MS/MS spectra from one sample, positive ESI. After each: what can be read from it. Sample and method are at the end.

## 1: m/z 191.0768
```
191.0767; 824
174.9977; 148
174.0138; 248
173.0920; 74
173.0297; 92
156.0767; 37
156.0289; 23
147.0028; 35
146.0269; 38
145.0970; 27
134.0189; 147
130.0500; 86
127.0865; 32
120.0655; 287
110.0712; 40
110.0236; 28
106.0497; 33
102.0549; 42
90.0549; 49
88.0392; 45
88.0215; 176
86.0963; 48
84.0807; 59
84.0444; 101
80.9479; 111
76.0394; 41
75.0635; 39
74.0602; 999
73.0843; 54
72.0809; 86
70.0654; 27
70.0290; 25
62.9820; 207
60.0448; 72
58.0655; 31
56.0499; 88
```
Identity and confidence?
Small ions: 120.0655 C4H10NO3+, 60.0448 C2H6NO+. It comes off at 0.2 min.

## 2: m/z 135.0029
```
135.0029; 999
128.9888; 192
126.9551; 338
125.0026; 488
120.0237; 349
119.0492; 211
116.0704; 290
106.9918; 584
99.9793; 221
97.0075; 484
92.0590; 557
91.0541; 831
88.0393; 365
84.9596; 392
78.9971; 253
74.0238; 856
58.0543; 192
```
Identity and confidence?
No confident match or formula. It comes off at 0.3 min.

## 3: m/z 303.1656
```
286.1748; 36
286.1413; 29
269.1129; 81
253.8795; 30
229.1367; 26
228.1338; 120 [C10H18N3O3+ (C2H5NO2 lost)]
227.1024; 75 [C10H15N2O4+ (C2H8N2O lost)]
215.1395; 110 [C10H19N2O3+ (C2H4N2O2 lost)]
201.1429; 70
200.1395; 819 [C9H18N3O2+]
191.1030; 28
189.1234; 91 [C8H17N2O3+]
187.1441; 31
185.1286; 98 [C9H17N2O2+]
185.0921; 64 [C8H13N2O3+]
183.1129; 233 [C9H15N2O2+]
173.0920; 91 [C7H13N2O3+]
173.0433; 169 [C5H7N3O4+•]
166.0864; 52 [C9H12NO2+]
157.1333; 212 [C8H17N2O+]
157.0972; 119 [C7H13N2O2+]
155.1177; 201 [C8H15N2O+]
143.1179; 108 [C7H15N2O+]
141.1023; 61 [C7H13N2O+]
138.0916; 63 [C8H12NO+]
120.0656; 29
111.1170; 28
110.0713; 66 [C5H8N3+]
110.0234; 29
90.9765; 74
87.0552; 56 [C3H7N2O+]
86.0964; 999 [C5H12N+]
76.0394; 32
72.0810; 60 [C4H10N+]
70.0654; 153 [C4H8N+]
69.0700; 36
```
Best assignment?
Best ion formula, uncertain: C12H23N4O5+. This scan alone may not settle the call. Confidence 0.73. It comes off at 0.5 min.

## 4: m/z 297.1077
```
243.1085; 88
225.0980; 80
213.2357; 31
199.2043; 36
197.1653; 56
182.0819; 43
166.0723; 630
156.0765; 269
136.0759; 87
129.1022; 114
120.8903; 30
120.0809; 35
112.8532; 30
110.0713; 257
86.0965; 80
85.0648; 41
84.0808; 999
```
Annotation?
Small ions: 166.0723 C6H8N5O+, 156.0765 C6H10N3O2+, 136.0759 C8H10NO+, 129.1022 C6H13N2O+, 110.0713 C5H8N3+, 86.0965 C5H12N+, 84.0808 C5H10N+. Often a marker: 110.0713 (histidine immonium), 84.0808 (lysine or pipecolate immonium); isomers are possible. It comes off at 0.5 min.

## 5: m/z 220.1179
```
220.1177; 350 [C9H18NO5+ (precursor)]
202.1073; 321 [C9H16NO4+ (H2O lost)]
187.1518; 45
184.0966; 213 [C9H14NO3+ (2 H2O lost)]
184.0391; 41
175.0867; 120
173.1286; 154
166.0865; 52 [C9H12NO2+ (3 H2O lost)]
165.0561; 40
163.9663; 47
156.8876; 39
155.9331; 44
148.0714; 46
135.1270; 40
133.1053; 55
132.1019; 261 [C6H14NO2+ (C3H4O3 lost)]
124.0759; 71 [C7H10NO+ (C2H8O4 lost)]
116.0343; 119 [C4H6NO3+ (piece *C(=O)NCCC(=O)O)]
108.1204; 41
103.0752; 88 [C5H11O2+ (piece *C(O)C(C)(C)CO)]
98.0238; 104 [C4H4NO2+]
91.8908; 104
90.9766; 722
90.0549; 999 [C3H8NO2+]
86.9636; 40
86.0965; 191 [C5H12N+]
85.0649; 82 [C5H9O+]
72.0446; 101 [C3H6NO+]
71.0912; 38
66.0776; 39
60.0448; 408 [C2H6NO+]
55.0072; 37
```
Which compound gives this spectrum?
[M+H]+ of C9H17NO5, probably pantothenic acid, CC(C)(CO)C(O)C(=O)NCCC(=O)O. Class: Organooxygen compounds. Confidence 0.85. It comes off at 0.6 min.
Possible structures for C9H17NO5 [M+H]+ (probability): pantothenic acid, CC(C)(CO)C(O)C(=O)NCCC(=O)O 0.85 | something else 0.15

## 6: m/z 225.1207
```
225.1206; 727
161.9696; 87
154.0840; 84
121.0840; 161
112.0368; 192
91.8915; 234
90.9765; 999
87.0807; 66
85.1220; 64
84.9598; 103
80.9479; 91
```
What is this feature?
The ion is C9H18N2NaO3+. This ion alone may not settle the call. Some main peaks are unassigned, so the spectrum may be mixed. It comes off at 0.6 min.

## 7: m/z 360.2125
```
316.7784; 62
247.9070; 56
243.1333; 157 [C11H19N2O4+]
234.1553; 69
225.1231; 136 [C11H17N2O3+]
224.8773; 62
216.1423; 82
215.1390; 804 [C10H19N2O3+]
198.1323; 74
197.1285; 565 [C10H17N2O2+]
170.1173; 71 [C9H16NO2+]
163.0752; 263 [C10H11O2+]
129.0660; 371 [C5H9N2O2+]
118.0862; 999 [C5H12NO2+]
116.0404; 67
104.0862; 56
102.0550; 185 [C4H8NO2+]
86.0964; 646 [C5H12N+]
84.0444; 157 [C4H6NO+]
77.9911; 49
72.0810; 602 [C4H10N+]
66.9831; 51
52.9424; 47
51.9379; 46
50.9013; 42
```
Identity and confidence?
[M+H]+ of C16H29N3O6; a weak lead is Glu-Ile-Val, CCC(C)C(NC(=O)C(N)CCC(=O)O)C(=O)NC(C(=O)O)C(C)C or something close to it. Confidence 0.51. It comes off at 2.0 min.
Possible structures for C16H29N3O6 [M+H]+ (probability): Glu-Ile-Val, CCC(C)C(NC(=O)C(N)CCC(=O)O)C(=O)NC(C(=O)O)C(C)C 0.34 | Glu-Leu-Val, CC(C)CC(NC(=O)C(N)CCC(=O)O)C(=O)NC(C(=O)O)C(C)C 0.09 | something else 0.57

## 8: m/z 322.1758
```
226.8364; 52
193.7671; 48
167.0890; 68
166.0862; 340 [C9H12NO2+]
157.0969; 160 [C7H13N2O2+]
130.1059; 94
129.1023; 999 [C6H13N2O+]
120.0808; 314 [C8H10N+]
113.9802; 50
91.8915; 47
86.0964; 52 [C5H12N+]
78.8972; 48
72.0810; 401 [C4H10N+]
70.0652; 50 [C4H8N+]
65.0803; 50
```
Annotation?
[M+H]+ of C16H23N3O4; a weak lead is Val-Gly-Phe, CC(C)C(N)C(=O)NCC(=O)NC(Cc1ccccc1)C(=O)O or something close to it. Confidence 0.67. It comes off at 2.5 min.
Possible structures for C16H23N3O4 [M+H]+ (probability): Val-Gly-Phe, CC(C)C(N)C(=O)NCC(=O)NC(Cc1ccccc1)C(=O)O 0.67 | something else 0.33

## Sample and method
Species: Mus sp.
Mass spectrometer: Q Exactive
Material: small intestine lumen contents
Study: Mice GI lumen contents
